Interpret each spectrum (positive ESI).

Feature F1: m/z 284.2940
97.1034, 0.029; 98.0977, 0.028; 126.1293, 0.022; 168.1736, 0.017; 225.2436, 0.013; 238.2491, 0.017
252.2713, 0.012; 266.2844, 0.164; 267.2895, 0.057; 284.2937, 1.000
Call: Likely formula C18H37NO ([M+H]+, ion C18H38NO+). Elutes at 8.5 min.

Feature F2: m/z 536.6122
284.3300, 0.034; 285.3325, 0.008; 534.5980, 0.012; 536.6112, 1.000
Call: Composition C37H78N+; not identified further. This scan alone may not settle the call. Elutes at 8.3 min.

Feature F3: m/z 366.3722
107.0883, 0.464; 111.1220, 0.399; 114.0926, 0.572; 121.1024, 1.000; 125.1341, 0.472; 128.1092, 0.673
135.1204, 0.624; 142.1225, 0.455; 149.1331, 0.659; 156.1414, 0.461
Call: Small ions: 149.1331 C11H17+. Elutes at 8.9 min.

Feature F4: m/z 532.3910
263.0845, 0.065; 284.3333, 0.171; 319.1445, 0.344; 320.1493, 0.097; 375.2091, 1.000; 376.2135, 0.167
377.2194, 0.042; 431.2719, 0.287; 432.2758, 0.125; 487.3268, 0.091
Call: [M+NH4]+ of C32H51O3P, probably Irgafos 38, CCOP(Oc1c(C)cc(C(C)(C)C)cc1C(C)(C)C)Oc1c(C)cc(C(C)(C)C)cc1C(C)(C)C. This scan alone may not settle the call. Estimated probability 0.77. Elutes at 8.6 min.
Annotated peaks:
431.2719: C26H40O3P+
375.2091: C22H32O3P+
319.1445: C18H24O3P+
284.3333: C19H42N+
263.0845: C14H16O3P+
Structure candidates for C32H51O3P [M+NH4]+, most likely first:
0.77 Irgafos 38, CCOP(Oc1c(C)cc(C(C)(C)C)cc1C(C)(C)C)Oc1c(C)cc(C(C)(C)C)cc1C(C)(C)C
0.23 none of these

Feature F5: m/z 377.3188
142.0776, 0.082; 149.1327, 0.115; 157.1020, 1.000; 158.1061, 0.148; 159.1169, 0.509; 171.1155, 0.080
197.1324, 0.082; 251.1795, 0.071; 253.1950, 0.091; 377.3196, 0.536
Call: Tentative composition C28H41+. Estimated probability 0.75. Elutes at 8.0 min.
Annotated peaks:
377.3196: C28H41+ (precursor)
253.1950: C19H25+
251.1795: C19H23+
197.1324: C15H17+
159.1169: C12H15+
157.1020: C12H13+
149.1327: C11H17+

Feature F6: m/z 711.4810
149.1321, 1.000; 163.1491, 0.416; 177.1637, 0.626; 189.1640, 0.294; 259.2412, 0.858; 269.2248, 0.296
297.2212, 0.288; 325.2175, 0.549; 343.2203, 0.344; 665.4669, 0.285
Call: Small ions: 163.1491 C12H19+, 149.1321 C11H17+. Elutes at 8.6 min.

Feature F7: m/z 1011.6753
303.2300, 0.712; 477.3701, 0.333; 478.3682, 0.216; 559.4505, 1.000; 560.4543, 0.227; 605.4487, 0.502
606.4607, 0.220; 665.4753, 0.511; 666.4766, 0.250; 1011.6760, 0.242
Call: Unassigned. Elutes at 8.8 min.

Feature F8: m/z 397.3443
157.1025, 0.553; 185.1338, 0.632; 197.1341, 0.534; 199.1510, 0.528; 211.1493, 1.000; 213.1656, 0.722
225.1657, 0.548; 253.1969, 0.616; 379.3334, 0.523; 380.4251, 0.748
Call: Unassigned. Elutes at 8.3 min.

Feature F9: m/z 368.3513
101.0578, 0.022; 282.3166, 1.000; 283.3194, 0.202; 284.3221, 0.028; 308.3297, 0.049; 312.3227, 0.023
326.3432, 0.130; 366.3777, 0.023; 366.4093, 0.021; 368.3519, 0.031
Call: Tentative composition C23H46NO2+. This scan alone may not settle the call. Estimated probability 0.81. Elutes at 9.0 min.
Annotated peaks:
368.3519: C23H46NO2+ (precursor)
326.3432: C21H44NO+ (loss of C2H2O)
282.3166: C19H40N+ (loss of C4H6O2)

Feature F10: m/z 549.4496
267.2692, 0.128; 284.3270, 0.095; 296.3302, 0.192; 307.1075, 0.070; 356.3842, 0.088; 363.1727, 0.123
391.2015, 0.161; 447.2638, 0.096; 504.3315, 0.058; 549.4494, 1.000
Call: Composition C32H62NaO5+; not identified further. Another ion of the same compound would help confirm this. Elutes at 8.7 min.

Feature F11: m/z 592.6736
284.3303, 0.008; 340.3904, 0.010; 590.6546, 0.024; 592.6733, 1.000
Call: Tentative composition C41H86N+. This scan alone may not settle the call. Elutes at 8.9 min.

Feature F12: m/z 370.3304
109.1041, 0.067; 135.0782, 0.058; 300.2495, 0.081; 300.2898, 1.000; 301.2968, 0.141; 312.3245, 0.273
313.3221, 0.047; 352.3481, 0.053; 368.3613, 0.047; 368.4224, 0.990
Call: Tentative composition C22H44NO3+. Elutes at 8.6 min.

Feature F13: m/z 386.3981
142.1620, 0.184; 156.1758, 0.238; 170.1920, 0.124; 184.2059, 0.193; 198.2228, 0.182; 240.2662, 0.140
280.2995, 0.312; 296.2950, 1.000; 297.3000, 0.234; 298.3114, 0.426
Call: Tentative composition C24H52NO2+. This scan alone may not settle the call. Elutes at 9.0 min.

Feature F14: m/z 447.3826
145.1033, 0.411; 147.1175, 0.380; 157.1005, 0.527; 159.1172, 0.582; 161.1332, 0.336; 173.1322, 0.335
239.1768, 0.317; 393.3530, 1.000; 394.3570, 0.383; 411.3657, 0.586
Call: Likely formula C29H50O3 ([M+H]+, ion C29H51O3+). Elutes at 8.7 min.

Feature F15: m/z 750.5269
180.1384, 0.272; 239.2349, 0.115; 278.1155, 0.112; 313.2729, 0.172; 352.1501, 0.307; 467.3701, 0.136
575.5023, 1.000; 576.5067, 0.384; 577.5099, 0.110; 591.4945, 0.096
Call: Composition C39H77NO10P+; not identified further. Class: Glycerophospholipids. This scan alone may not settle the call. Estimated probability 0.93. Elutes at 8.5 min.
Annotated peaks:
591.4945: C37H68O3P+
575.5023: C37H67O4+
313.2729: C19H37O3+
278.1155: C11H21NO5P+
180.1384: C11H18NO+

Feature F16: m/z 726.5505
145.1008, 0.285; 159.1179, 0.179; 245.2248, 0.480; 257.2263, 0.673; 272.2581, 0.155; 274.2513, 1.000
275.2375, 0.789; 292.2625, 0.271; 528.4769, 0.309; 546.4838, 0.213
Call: Likely formula C41H75NO9 ([M+H]+, ion C41H76NO9+). Class: Sphingolipids. Estimated probability 0.96. Elutes at 8.0 min.
Annotated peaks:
528.4769: C35H62NO2+
292.2625: C19H34NO+
275.2375: C19H31O+
272.2581: C16H34NO2+
257.2263: C19H29+
159.1179: C12H15+
145.1008: C11H13+

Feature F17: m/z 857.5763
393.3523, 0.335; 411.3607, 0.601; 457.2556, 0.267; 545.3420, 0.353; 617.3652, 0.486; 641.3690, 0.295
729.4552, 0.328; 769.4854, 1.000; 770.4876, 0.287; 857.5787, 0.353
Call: Not annotated. Elutes at 8.6 min.

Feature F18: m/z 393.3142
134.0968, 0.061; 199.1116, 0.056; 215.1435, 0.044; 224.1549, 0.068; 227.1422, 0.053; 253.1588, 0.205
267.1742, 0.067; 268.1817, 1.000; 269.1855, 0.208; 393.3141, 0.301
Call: Tentative composition C28H41O+. This scan alone may not settle the call. Estimated probability 0.76. Elutes at 9.0 min.
Annotated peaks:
393.3141: C28H41O+ (precursor)
268.1817: C19H24O+•
267.1742: C19H23O+
253.1588: C18H21O+
227.1422: C16H19O+
215.1435: C15H19O+
199.1116: C14H15O+
Structure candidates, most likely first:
0.16 1alpha,25-dihydroxyvitamin D2, C=C1C(=CC=C2CCCC3(C)C2CCC3C(C)C=CC(C)C(C)(C)O)CC(O)CC1O as [M+H-2H2O]+
0.05 ergosta-7,9(11),22-trien-3beta,5beta,6beta-triol, CC(C)C(C)C=CC(C)C1CCC2C3=CC(O)C4(O)CC(O)CCC4(C)C3=CCC21C as [M+H-2H2O]+
0.04 C=C(C=CC(C)C1CCC2C3=CC=C4CCCCC4(C)C3CCC21C)C(C)C=O as [M+H]+
0.75 none of these

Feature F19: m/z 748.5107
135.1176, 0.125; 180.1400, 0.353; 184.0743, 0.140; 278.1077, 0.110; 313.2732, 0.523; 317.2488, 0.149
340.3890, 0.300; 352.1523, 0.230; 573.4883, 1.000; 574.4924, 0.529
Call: Likely formula C39H74NO10P ([M+H]+, ion C39H75NO10P+). This scan alone may not settle the call. Estimated probability 0.73. Elutes at 8.2 min.
Annotated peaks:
573.4883: C37H65O4+
352.1523: C14H27NO7P+
317.2488: C21H33O2+
313.2732: C19H37O3+
278.1077: C15H19O3P+•
184.0743: C5H15NO4P+
135.1176: C10H15+

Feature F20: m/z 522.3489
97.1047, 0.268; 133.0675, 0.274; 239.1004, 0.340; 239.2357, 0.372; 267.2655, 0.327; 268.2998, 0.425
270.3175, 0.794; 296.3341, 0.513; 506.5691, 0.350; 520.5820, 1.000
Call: Unassigned. Elutes at 8.9 min.

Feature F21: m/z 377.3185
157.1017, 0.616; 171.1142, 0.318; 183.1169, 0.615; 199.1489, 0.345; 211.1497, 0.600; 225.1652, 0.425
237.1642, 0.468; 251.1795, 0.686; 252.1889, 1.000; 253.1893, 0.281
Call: Tentative composition C28H41+. Estimated probability 0.73. Elutes at 8.9 min.
Annotated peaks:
252.1889: C19H24+•
251.1795: C19H23+
237.1642: C18H21+
225.1652: C17H21+
199.1489: C15H19+
183.1169: C14H15+
157.1017: C12H13+
Structure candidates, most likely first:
0.08 CC(C)C(C)C=CC(C)C1CC=C2C3=C(CCC21C)C1(C)CCC(O)CC1=CC3 as [M+H-H2O]+
0.07 CC(C)C(C)C=CC(C)C1CCC2C3=CC=C4C=CCCC4(C)C3=CCC21C as [M+H]+
0.85 none of these

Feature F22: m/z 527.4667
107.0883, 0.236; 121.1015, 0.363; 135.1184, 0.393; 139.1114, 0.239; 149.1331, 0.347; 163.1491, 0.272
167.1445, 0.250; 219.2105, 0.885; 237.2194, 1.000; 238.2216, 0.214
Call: Likely formula C32H62O5 ([M+H]+, ion C32H63O5+). Estimated probability 0.95. Elutes at 8.7 min.
Annotated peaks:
219.2105: C16H27+
163.1491: C12H19+
149.1331: C11H17+
139.1114: C9H15O+
121.1015: C9H13+
Structure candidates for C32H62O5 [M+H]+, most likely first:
0.44 16-(16-hydroxyhexadecanoyloxy)hexadecanoic acid, O=C(O)CCCCCCCCCCCCCCCOC(=O)CCCCCCCCCCCCCCCO
0.56 none of these

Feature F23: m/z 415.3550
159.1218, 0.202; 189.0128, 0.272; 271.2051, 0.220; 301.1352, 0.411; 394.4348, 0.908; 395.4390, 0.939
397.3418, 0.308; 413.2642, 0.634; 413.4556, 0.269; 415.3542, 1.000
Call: No confident match or formula. Elutes at 8.4 min.

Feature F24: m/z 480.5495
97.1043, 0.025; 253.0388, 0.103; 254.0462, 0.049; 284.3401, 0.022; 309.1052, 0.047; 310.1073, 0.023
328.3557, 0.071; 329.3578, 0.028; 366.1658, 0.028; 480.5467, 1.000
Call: Unknown. Elutes at 8.8 min.

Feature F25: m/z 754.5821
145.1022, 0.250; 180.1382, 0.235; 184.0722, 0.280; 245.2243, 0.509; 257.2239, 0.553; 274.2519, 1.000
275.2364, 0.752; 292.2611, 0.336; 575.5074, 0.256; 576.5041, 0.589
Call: Likely formula C43H79NO9 ([M+H]+, ion C43H80NO9+). Estimated probability 0.77. Elutes at 8.5 min.
Annotated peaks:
275.2364: C19H31O+
274.2519: C19H32N+
180.1382: C11H18NO+
145.1022: C11H13+

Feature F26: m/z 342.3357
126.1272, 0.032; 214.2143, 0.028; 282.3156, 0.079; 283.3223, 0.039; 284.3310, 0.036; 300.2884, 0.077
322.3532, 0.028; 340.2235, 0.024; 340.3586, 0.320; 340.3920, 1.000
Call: Tentative composition C21H44NO2+. Much of the strong signal is not assigned to this ion. Elutes at 9.0 min.

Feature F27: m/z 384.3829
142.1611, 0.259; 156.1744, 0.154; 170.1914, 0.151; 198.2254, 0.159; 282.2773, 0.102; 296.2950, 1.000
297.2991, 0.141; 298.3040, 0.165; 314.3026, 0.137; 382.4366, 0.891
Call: Composition C24H50NO2+; not identified further. This scan alone may not settle the call. Elutes at 9.0 min.

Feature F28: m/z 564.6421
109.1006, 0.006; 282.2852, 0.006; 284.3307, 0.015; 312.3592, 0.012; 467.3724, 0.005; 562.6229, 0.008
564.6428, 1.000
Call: Tentative composition C39H82N+. This scan alone may not settle the call. Elutes at 8.1 min.

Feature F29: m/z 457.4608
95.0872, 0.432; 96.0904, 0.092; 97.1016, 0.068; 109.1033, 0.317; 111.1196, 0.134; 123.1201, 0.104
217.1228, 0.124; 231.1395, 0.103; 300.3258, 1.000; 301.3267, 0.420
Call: Composition C29H61O3+; not identified further. This scan alone may not settle the call. Much of the strong signal is not assigned to this ion. Elutes at 9.0 min.

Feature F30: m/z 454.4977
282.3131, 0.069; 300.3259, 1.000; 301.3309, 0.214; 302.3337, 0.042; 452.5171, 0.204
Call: Tentative composition C30H64NO+. Estimated probability 0.81. Elutes at 9.0 min.
Annotated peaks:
300.3259: C19H42NO+

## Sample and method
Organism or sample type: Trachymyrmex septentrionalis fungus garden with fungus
Mass spectrometer: maXis
Study design: Fungus gardens of the ant Trachymyrmex septentrionalis colonized with the fungal strain JKS1884 were deconstructed into many sub-samples and extracted for metabolomics. The design maps chemistry across fungus garden pieces, with ants, blanks and standards as controls.
Strain: JKS1884
Material: fungus garden
Extract: dichloromethane-methanol 2:1
Method: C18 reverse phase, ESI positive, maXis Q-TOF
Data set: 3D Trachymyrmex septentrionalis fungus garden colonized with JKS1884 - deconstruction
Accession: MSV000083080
